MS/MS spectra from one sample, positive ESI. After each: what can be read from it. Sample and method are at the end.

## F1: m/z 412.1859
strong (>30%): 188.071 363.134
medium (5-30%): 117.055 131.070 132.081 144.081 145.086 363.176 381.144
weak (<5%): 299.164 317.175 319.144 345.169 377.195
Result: Formula candidates: C22H26N3O5+ (score 0.17, explains 87%). Fragments with one fitting formula: 144.081 C10H10N+, 132.081 C9H10N+, 131.070 C6H11O3+, 117.055 C5H9O3+. Retention time: 8.6 min.

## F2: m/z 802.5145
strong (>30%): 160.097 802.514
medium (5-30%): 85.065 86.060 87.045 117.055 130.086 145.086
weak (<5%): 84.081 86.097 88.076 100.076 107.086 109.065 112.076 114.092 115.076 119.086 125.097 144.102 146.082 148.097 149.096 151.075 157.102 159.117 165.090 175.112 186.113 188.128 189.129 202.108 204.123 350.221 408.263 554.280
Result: Fragments with one fitting formula: 160.097 C7H14NO3+, 159.117 C12H15+, 146.082 C6H12NO3+, 145.086 C7H13O3+, 144.102 C7H14NO2+, 130.086 C6H12NO2+, 117.055 C5H9O3+, 114.092 C6H12NO+, 112.076 C6H10NO+, 109.065 C7H9O+, 107.086 C8H11+, 88.076 C4H10NO+, 87.045 C4H7O2+, 86.060 C4H8NO+, 85.065 C5H9O+. Retention time: 8.7 min.

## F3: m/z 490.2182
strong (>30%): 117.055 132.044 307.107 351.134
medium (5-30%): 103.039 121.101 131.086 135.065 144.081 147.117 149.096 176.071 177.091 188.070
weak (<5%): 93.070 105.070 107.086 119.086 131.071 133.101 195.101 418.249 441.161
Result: Fragments with one fitting formula: 149.096 C10H13O+, 147.117 C11H15+, 144.081 C10H10N+, 135.065 C5H11O4+, 131.086 C10H11+, 121.101 C9H13+, 117.055 C5H9O3+, 103.039 C4H7O3+. Retention time: 8.7 min.

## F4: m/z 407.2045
strong (>30%): 407.204 [C20H32NaO7+ precursor]
medium (5-30%): 229.104 [C9H18NaO5+ loss of C11H14O2] 335.182 [C17H28NaO5+ loss of C3H4O2] 363.214 [C19H32NaO5+ loss of CO2] 379.209 [C19H32NaO6+ loss of CO]
weak (<5%): 81.070 [C6H9+] 93.070 [C7H9+] 95.086 [C7H11+] 105.070 [C8H9+] 107.086 [C8H11+] 109.065 [C7H9O+] 109.101 [C8H13+] 119.086 [C9H11+] 121.101 [C9H13+] 123.081 [C8H11O+] 133.101 [C10H13+] 135.080 [C9H11O+] 137.096 [C9H13O+] 145.101 [C11H13+] 147.117 [C11H15+] 149.096 [C10H13O+] 151.074 157.101 [C12H13+] 159.117 [C12H15+] 173.096 [C12H13O+] 175.111 [C12H15O+] 177.090 187.111 283.169 [C19H23O2+ loss of CH9NaO5] 297.148 [C19H21O3+ loss of CH11NaO4] 311.164 [C20H23O3+ loss of H9NaO4] 315.159 [C19H23O4+ loss of CH9NaO3] 329.174 333.168 [C17H26NaO5+ loss of C3H6O2] 357.169 375.178 [C19H28NaO6+ loss of CH4O]
Result: Ion C20H32NaO7+, likely [M+Na]+ of C20H32O7; structure open. This ion alone may not settle the call. (p = 0.90). Retention time: 8.8 min.

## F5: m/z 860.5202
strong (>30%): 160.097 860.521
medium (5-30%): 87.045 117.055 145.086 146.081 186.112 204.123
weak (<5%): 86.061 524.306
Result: Fragments with one fitting formula: 160.097 C7H14NO3+, 146.081 C6H12NO3+, 145.086 C7H13O3+, 117.055 C5H9O3+, 87.045 C4H7O2+. Retention time: 8.8 min.

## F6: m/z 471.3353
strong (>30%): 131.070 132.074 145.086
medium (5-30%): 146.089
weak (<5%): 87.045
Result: Ion formula probably C22H48NO9+. The selected precursor is its M+1 isotope peak. (p = 0.56). Retention time: 8.7 min.

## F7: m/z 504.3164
strong (>30%): 93.070 [C7H9+] 117.055 [C5H9O3+] 117.091 [C6H13O2+] 133.101 [C10H13+] 151.112 [C10H15O+] 175.133 [C9H19O3+] 179.107 [C11H15O2+] 309.190 [C14H29O7+ loss of C11H17NO2]
medium (5-30%): 79.055 [C6H7+] 81.070 [C6H9+] 91.055 [C7H7+] 95.050 [C6H7O+] 95.086 [C7H11+] 105.070 [C8H9+] 107.086 [C8H11+] 109.065 [C7H9O+] 109.101 [C8H13+] 113.060 [C6H9O2+] 119.086 [C9H11+] 121.065 [C8H9O+] 121.101 [C9H13+] 123.081 [C8H11O+] 123.117 [C9H15+] 135.065 [C5H11O4+] 135.080 [C9H11O+] 135.117 [C10H15+] 147.081 [C10H11O+] 149.096 [C10H13O+] 159.117 [C12H15+] 161.096 [C11H13O+] 165.091 [C10H13O2+] 175.098 193.107 [C8H17O5+] 219.138 [C14H19O2+] 251.148 291.180 [C14H27O6+]
Result: Ion C25H46NO9+, likely [M+NH4]+ of C25H42O9; structure open. (p = 0.83). Retention time: 8.7 min.

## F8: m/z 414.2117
strong (>30%): 289.143 [C17H21O4+ loss of C3H11NO4]
medium (5-30%): 117.055 [C5H9O3+] 133.065 [C9H9O+] 193.086 [C11H13O3+] 229.122 247.133 [C15H19O3+ loss of C5H13NO5] 307.153
weak (<5%): 105.070 161.060 187.112 [C13H15O+] 347.185 365.145 379.173 379.212
Result: Ion C20H32NO8+, likely [M+NH4]+ of C20H28O8; structure open. (p = 0.85). Retention time: 8.6 min.

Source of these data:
Source given for the study: environmental samples
Mass spectrometer: Q Exactive
Preparation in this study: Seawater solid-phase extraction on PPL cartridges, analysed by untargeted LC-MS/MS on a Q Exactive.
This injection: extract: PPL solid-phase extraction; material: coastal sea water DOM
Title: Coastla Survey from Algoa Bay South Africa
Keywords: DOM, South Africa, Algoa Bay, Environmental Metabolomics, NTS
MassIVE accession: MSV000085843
